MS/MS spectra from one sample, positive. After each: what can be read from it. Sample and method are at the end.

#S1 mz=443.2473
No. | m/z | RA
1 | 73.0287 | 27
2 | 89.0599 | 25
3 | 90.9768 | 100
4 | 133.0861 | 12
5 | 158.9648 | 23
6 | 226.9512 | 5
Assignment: Tentative composition C19H39O11+. Some main peaks are unassigned, so the spectrum may be mixed. Retention 14 s.

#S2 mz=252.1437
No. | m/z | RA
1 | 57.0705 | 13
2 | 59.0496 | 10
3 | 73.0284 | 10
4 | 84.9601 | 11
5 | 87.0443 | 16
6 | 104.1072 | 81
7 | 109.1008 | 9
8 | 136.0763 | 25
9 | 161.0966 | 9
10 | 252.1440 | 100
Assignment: Tentative composition C10H22NO6+. (p = 0.70). Retention 45 s.
Peak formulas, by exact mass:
  57.0705 C4H9+ (loss of C6H13NO6)
  59.0496 C3H7O+ (loss of C7H15NO5)
  73.0284 C3H5O2+ (loss of C7H17NO4)
  87.0443 C4H7O2+ (loss of C6H15NO4)
  109.1008 C8H13+ (loss of C2H9NO6)
  252.1440 C10H22NO6+ (precursor)

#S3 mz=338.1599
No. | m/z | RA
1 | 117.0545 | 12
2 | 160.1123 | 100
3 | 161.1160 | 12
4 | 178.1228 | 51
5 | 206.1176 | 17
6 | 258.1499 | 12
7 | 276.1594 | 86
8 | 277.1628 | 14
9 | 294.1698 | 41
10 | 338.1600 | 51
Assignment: Ion C17H24NO6+, likely [M+H]+ of C17H23NO6; structure open. (p = 0.73). Retention 46 s.
Peak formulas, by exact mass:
  117.0545 C5H9O3+
  160.1123 C11H14N+ (loss of C6H10O6)
  178.1228 C11H16NO+ (loss of C6H8O5)
  206.1176 C12H16NO2+ (loss of C5H8O4)
  258.1499 C16H20NO2+ (loss of CH4O4)
  276.1594 C16H22NO3+ (loss of CH2O3)
  294.1698 C16H24NO4+ (loss of CO2)
  338.1600 C17H24NO6+ (precursor)

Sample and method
Source: Homo sapiens
Mass spectrometer: Q Exactive
Sample: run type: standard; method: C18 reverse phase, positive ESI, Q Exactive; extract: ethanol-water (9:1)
